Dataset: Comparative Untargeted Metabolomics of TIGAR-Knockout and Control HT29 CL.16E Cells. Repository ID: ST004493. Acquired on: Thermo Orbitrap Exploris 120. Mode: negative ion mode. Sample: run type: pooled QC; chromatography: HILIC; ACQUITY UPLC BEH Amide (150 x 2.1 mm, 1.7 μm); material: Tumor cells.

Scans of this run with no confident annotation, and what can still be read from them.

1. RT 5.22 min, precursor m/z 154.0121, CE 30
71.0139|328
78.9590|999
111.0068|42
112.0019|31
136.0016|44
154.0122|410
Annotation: Composition C4H5NNaO4-; not identified further. This ion alone may not settle the call. Some main peaks are unassigned, so the spectrum may be mixed.

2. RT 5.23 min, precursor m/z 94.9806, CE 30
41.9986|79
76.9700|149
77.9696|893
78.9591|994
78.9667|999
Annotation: Likely inorganic or metal-containing ion. (p = 0.80)

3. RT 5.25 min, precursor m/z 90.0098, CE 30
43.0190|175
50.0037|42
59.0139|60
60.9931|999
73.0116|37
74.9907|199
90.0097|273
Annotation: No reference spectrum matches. Formula: undetermined. The spectrum may be mixed.

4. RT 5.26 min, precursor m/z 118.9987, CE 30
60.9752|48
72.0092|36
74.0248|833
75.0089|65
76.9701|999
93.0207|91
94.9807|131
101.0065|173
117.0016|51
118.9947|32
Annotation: Tentative composition C3H3O5-. The spectrum may be mixed.

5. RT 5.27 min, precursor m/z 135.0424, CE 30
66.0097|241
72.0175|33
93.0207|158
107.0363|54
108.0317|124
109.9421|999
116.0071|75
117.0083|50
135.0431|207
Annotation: Tentative composition C4H3N6-. This spectrum alone may not be enough to confirm it. The spectrum may be mixed.

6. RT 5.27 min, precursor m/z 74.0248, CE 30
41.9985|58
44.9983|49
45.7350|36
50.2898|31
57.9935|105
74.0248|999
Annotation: Ion C2H4NO2-, likely [M-H]- of C2H5NO2; structure open. Class: Carboxylic acids and derivatives. (p = 0.99).
Peak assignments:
- 41.9985: CNO- loss of CH4O
- 44.9983: CHO2- loss of CH3N
- 57.9935: CNO2- loss of CH4
- 74.0248: C2H4NO2- precursor
Structure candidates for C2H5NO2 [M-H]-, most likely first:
- Acetohydroxamic acid, CC(=O)NO: 42%
- Glycine, NCC(=O)O: 5%
- none of these: 53%

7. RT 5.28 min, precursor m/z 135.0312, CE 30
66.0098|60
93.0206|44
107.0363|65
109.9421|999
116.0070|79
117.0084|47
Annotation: Tentative composition C5H3N4O-. The spectrum may be mixed.

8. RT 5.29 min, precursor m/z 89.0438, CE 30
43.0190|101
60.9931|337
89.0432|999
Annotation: Tentative composition C3H6NO2-. The selected precursor is its M+1 isotope peak. The spectrum may be mixed.

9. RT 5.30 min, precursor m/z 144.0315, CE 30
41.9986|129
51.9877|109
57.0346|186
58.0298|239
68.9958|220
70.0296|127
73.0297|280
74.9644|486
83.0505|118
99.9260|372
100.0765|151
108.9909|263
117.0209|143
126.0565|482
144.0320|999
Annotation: Tentative composition C6H2N5-. This spectrum alone may not be enough to confirm it. The spectrum may be mixed.

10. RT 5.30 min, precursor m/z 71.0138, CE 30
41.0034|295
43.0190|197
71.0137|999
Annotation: Ion C3H3O2-, likely [M-H]- of C3H4O2; structure open. (p = 0.95).
Peak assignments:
- 41.0034: C2HO- loss of CH2O
- 43.0190: C2H3O- loss of CO
- 71.0137: C3H3O2- precursor
Structure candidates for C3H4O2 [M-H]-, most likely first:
- Acrylic acid, C=CC(=O)O: 36%
- none of these: 64%

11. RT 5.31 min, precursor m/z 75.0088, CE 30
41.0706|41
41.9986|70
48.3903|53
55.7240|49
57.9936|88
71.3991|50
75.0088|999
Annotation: Tentative composition C2H3O3-. The spectrum may be mixed.

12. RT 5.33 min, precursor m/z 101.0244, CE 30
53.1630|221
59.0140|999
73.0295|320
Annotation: Composition C4H5O3-; not identified further. (p = 1.00).
Peak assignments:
- 59.0140: C2H3O2- loss of C2H2O
- 73.0295: C3H5O2- loss of CO

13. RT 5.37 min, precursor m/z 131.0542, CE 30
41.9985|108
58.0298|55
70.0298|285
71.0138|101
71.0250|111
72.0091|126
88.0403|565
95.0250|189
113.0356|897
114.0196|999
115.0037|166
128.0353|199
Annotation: Ion C5H8NO3-, likely [M-H]- of C5H9NO3; structure open. The selected precursor is its M+1 isotope peak. (p = 0.91) The spectrum may be mixed.

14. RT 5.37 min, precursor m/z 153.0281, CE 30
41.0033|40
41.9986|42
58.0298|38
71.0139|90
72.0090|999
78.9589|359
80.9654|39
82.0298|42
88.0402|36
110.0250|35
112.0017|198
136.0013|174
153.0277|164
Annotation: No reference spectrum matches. Formula: undetermined. Neutral losses: NH3 to 136.0013. By mass alone: 72.0090 C2H2NO2-, 71.0139 C3H3O2-.

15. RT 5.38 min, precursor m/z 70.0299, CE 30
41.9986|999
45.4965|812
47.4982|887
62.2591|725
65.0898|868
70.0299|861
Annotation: Composition C3H4NO-; not identified further. May be an in-source fragment. Some main peaks are unassigned, so the spectrum may be mixed.

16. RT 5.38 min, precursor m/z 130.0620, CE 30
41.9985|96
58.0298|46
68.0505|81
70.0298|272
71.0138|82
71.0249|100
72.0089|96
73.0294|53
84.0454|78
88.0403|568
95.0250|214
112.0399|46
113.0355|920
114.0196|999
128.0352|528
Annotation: Tentative composition C4H8N3O2-. This ion alone may not settle the call. (p = 0.75) The spectrum may be mixed.
Peak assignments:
- 41.9985: CNO- loss of C3H8N2O
- 58.0298: C2H4NO- loss of C2H4N2O
- 70.0298: C3H4NO- loss of CH4N2O
- 71.0138: C3H3O2- loss of CH5N3
- 71.0249: C2H3N2O- loss of C2H5NO
- 72.0089: C2H2NO2- loss of C2H6N2
- 73.0294: C3H5O2- loss of CH3N3
- 88.0403: C3H6NO2- loss of CH2N2
- 95.0250: C4H3N2O- loss of H2O + NH3
- 113.0355: C4H5N2O2- loss of NH3

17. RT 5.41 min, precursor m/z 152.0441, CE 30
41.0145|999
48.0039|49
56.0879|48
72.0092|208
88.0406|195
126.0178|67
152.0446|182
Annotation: Ion C4H7N3NaO2-, likely [M+Na-2H]- of C4H9N3O2; structure open. Class: Carboxylic acids and derivatives. This ion alone may not settle the call. (p = 0.90).
Peak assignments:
- 72.0092: C2H2NO2- loss of C2H5N2Na
- 88.0406: C3H6NO2- loss of CHN2Na
- 152.0446: C4H7N3NaO2- precursor

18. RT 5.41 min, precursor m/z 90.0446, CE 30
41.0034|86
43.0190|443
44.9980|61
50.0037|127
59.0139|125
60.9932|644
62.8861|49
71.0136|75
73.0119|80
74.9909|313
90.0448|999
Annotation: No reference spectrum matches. Formula: undetermined. By mass alone: 59.0139 C2H3O2-, 43.0190 C2H3O-.

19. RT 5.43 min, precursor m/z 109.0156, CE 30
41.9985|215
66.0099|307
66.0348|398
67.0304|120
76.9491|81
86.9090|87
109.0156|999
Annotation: Ion C3HN4O-, likely [M-H]- of C3H2N4O; structure open.

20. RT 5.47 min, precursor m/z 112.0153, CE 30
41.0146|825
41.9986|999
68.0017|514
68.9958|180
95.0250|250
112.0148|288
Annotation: Ion C3H2N3O2-, likely [M-H]- of C3H3N3O2; structure open. (p = 0.86) The spectrum may be mixed.
Peak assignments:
- 41.9986: CNO- loss of C2H2N2O
- 68.0017: C2N2O-•
- 112.0148: C3H2N3O2- precursor
Structure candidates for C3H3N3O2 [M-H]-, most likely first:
- 2-amino-1H-imidazole-4,5-dione, NC1=NC(=O)C(=O)N1: 18%
- 1H-1,3,5-triazine-2,4-dione, O=c1nc[nH]c(=O)[nH]1: 10%
- 2H-1,2,4-triazine-3,5-dione, O=c1cn[nH]c(=O)[nH]1: 6%
- none of these: 66%

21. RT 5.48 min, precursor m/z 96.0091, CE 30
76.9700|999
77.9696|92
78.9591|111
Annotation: Tentative composition C4H2NO2-. Some main peaks are unassigned, so the spectrum may be mixed. The spectrum may be mixed.

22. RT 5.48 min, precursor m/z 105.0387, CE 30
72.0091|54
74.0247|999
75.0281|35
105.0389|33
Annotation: Ion C3H6NO3-, likely [M-H]- of C3H7NO3; structure open. The selected precursor is its M+1 isotope peak. (p = 0.91)
